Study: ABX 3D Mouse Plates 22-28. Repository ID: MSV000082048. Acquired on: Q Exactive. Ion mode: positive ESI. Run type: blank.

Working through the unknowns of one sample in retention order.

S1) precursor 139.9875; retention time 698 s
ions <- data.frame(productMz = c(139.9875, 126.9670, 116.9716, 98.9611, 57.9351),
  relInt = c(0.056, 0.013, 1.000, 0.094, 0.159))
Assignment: Reads as inorganic or metal-containing ion.

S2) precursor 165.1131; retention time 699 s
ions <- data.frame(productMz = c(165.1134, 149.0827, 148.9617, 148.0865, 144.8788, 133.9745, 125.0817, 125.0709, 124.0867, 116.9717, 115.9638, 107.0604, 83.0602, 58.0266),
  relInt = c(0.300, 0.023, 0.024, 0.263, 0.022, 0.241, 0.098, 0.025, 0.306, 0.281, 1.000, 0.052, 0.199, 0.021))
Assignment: Ion formula probably C8H13N4+. Much of the strong signal is not assigned to this ion.

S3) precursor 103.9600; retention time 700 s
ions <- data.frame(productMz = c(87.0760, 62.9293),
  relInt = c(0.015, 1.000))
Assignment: Reads as inorganic or metal-containing ion. This scan alone may not settle the call.

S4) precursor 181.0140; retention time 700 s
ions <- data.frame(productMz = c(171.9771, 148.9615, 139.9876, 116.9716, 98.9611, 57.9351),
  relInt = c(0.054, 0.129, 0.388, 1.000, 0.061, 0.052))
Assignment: Reads as inorganic or metal-containing ion.

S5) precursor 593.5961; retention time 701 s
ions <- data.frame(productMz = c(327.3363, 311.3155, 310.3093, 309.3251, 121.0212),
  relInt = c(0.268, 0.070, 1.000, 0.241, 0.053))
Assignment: Likely CCCCCCCCCCCCCCCCCC(=O)NCCNC(=O)CCCCCCCCCCCCCCCCC or a close isomer (C38H76N2O2, [M+H]+). Likely class: Fatty Acyls.
Ranked candidates for C38H76N2O2 [M+H]+: CCCCCCCCCCCCCCCCCC(=O)NCCNC(=O)CCCCCCCCCCCCCCCCC: 0.75; none of these: 0.25
Annotated peaks: 309.3251 C20H41N2+; 310.3093 C20H40NO+; 327.3363 C20H43N2O+

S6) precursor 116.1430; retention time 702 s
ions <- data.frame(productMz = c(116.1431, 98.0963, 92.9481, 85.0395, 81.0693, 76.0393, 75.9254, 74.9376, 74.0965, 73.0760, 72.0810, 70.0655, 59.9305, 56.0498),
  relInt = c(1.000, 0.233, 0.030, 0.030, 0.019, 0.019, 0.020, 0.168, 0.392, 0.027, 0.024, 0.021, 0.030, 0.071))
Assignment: C7H18N+; most likely C7H17N as [M+H]+. No structure assigned.

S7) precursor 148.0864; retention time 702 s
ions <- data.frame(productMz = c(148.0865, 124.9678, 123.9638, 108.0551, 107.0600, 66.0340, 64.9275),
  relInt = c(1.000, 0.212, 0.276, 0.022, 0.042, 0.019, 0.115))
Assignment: Ion formula probably C8H10N3+.

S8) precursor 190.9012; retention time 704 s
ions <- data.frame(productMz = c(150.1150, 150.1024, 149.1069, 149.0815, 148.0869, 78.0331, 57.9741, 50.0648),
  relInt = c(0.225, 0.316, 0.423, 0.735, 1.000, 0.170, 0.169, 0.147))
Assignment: Unassigned.

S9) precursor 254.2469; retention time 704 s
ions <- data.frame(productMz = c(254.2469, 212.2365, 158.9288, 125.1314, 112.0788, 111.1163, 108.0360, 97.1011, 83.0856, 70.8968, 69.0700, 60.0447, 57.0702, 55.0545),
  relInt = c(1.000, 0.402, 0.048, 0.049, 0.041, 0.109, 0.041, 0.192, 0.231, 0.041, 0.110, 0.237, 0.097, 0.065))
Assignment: C16H32NO+; most likely C16H31NO as [M+H]+. No structure assigned.
Annotated peaks: 55.0545 C4H7+; 57.0702 C4H9+; 60.0447 C2H6NO+; 69.0700 C5H9+; 83.0856 C6H11+; 97.1011 C7H13+; 111.1163 C8H15+; 212.2365 C14H30N+ (C2H2O lost); 254.2469 C16H32NO+ (precursor)

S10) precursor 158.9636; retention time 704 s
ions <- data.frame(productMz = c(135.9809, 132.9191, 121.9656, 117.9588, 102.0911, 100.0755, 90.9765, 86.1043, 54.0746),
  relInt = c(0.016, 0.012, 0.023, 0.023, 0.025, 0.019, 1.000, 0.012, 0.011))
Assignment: Reads as inorganic or metal-containing ion.

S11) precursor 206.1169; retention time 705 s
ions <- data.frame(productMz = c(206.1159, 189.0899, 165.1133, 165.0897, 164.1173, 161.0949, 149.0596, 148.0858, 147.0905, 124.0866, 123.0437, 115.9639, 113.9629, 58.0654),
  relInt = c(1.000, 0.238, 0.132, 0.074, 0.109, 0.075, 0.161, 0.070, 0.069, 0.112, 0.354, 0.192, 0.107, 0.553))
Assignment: Mass differences fit NH3 to 189.0899, CH3NO to 161.0949. Candidate ion formulas, none certain: C12H16NO2+ (37% of fragment height). Under C12H16NO2+: peaks explained: 189.0899 C12H13O2+, 149.0596 C9H9O2+, 123.0437 C7H7O2+, 58.0654 C3H8N+.

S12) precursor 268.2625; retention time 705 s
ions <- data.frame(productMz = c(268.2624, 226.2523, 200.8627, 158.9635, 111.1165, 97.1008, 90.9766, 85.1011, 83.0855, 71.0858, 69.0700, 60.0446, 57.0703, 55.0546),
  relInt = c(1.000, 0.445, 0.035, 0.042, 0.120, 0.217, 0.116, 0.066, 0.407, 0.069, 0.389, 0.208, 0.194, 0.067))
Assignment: Ion formula probably C17H34NO+.
Annotated peaks: 55.0546 C4H7+; 57.0703 C4H9+; 60.0446 C2H6NO+; 69.0700 C5H9+; 71.0858 C5H11+; 83.0855 C6H11+; 85.1011 C6H13+; 97.1008 C7H13+; 111.1165 C8H15+; 226.2523 C15H32N+ (C2H2O lost); 268.2624 C17H34NO+ (precursor)

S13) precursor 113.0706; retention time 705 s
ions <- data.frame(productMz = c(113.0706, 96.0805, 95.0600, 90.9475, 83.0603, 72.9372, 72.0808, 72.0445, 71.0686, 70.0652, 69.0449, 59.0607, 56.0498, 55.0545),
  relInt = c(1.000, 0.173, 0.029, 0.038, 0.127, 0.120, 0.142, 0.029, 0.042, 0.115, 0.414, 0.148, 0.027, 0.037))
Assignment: C5H9N2O+; most likely C5H8N2O as [M+H]+. No structure assigned.
Ranked candidates for C5H8N2O [M+H]+: OCCn1ccnc1: 0.18; none of these: 0.82
Annotated peaks: 55.0545 C4H7+ (CH2N2O lost); 56.0498 C3H6N+ (C2H3NO lost); 59.0607 C2H7N2+ (C3H2O lost); 69.0449 C3H5N2+ (C2H4O lost); 70.0652 C4H8N+ (HNCO lost); 72.0445 C3H6NO+ (C2H3N lost); 83.0603 C4H7N2+ (CH2O lost); 95.0600 C5H7N2+ (H2O lost); 113.0706 C5H9N2O+ (precursor)

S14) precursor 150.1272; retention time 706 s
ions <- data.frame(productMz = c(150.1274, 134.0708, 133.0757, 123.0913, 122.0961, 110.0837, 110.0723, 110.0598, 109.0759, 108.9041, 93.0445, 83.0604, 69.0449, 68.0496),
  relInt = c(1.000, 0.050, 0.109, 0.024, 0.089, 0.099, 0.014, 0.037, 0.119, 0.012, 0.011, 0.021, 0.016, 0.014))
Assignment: Ion formula C10H16N+; adduct and structure open.

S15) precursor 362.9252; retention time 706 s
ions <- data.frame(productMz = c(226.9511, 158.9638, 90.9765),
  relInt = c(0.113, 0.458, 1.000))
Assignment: Likely salt cluster ion: C5H5O10Na6+.

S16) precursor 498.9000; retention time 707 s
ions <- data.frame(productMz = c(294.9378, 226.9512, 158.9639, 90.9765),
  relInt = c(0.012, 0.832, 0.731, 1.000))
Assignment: Likely salt cluster ion: C7H3O10F6Na6+.

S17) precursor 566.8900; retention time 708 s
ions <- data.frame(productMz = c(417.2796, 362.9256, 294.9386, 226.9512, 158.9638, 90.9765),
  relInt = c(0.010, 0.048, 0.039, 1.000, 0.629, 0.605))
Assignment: Reads as inorganic or metal-containing ion.

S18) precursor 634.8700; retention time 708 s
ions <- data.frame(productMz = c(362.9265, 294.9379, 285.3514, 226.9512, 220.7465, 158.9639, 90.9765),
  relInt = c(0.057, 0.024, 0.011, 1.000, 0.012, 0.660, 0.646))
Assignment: Reads as inorganic or metal-containing ion.

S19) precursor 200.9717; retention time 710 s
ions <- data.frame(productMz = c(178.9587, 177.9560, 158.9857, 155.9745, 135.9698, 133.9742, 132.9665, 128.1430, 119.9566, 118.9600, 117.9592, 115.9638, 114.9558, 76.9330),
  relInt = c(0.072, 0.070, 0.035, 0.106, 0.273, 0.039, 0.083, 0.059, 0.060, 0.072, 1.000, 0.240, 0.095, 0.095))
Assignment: Reads as inorganic or metal-containing ion.

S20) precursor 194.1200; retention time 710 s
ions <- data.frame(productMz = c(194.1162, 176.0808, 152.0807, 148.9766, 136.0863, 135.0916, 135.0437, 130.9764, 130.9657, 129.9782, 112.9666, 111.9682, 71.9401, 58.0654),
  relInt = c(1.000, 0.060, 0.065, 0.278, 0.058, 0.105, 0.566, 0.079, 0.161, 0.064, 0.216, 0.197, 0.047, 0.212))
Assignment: C11H16NO2+; most likely C11H15NO2 as [M+H]+. No structure assigned.

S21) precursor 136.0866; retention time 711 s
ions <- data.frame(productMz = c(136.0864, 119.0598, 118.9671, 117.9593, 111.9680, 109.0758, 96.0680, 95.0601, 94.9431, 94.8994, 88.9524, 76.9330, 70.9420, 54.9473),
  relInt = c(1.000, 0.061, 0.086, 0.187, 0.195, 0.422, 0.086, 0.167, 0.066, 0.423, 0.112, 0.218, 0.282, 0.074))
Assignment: Ion formula C7H10N3+; adduct and structure open.

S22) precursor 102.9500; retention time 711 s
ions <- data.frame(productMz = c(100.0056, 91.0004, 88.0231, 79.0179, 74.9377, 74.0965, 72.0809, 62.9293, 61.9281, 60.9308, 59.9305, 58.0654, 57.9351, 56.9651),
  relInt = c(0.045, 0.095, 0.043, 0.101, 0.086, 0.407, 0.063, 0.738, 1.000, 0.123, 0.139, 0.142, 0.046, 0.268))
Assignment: Reads as inorganic or metal-containing ion.

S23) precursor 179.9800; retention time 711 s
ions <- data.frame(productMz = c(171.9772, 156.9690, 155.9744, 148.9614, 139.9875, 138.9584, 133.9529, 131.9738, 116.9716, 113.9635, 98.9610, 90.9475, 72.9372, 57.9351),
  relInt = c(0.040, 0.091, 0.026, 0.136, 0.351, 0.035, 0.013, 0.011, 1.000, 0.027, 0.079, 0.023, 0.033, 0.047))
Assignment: Reads as inorganic or metal-containing ion.

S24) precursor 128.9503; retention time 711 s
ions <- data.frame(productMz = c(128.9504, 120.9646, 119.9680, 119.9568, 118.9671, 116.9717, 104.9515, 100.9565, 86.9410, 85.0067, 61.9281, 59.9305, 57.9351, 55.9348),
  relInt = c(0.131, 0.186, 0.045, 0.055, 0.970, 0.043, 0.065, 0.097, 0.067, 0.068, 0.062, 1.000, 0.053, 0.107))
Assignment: Reads as inorganic or metal-containing ion.

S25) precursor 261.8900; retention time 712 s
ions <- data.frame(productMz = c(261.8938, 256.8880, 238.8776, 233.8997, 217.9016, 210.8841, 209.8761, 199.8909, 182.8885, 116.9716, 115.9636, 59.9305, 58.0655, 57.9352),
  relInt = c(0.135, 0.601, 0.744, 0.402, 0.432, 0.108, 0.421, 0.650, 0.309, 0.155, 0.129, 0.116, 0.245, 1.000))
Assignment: Reads as inorganic or metal-containing ion.

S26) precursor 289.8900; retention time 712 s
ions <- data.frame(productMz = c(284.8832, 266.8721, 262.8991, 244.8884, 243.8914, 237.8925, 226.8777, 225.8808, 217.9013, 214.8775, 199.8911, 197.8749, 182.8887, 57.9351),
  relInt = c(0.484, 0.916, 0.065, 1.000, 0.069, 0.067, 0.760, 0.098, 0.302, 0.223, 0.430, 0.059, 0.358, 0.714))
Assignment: Reads as inorganic or metal-containing ion.

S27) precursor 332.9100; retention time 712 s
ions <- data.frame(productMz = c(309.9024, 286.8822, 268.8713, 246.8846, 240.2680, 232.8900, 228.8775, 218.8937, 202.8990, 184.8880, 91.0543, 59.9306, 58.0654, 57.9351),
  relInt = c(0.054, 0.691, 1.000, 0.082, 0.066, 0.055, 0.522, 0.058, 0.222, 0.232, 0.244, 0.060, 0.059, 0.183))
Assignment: Reads as inorganic or metal-containing ion.

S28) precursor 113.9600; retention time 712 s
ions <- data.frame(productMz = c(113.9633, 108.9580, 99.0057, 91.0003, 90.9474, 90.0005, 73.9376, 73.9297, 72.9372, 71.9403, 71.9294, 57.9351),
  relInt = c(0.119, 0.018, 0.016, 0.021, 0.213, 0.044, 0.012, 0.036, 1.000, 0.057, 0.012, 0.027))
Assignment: Reads as inorganic or metal-containing ion.

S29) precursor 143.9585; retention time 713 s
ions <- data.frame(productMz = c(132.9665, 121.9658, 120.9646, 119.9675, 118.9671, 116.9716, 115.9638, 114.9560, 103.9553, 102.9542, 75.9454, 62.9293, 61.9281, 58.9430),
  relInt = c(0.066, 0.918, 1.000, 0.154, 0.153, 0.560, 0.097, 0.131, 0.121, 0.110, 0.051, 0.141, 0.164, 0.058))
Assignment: Reads as inorganic or metal-containing ion.
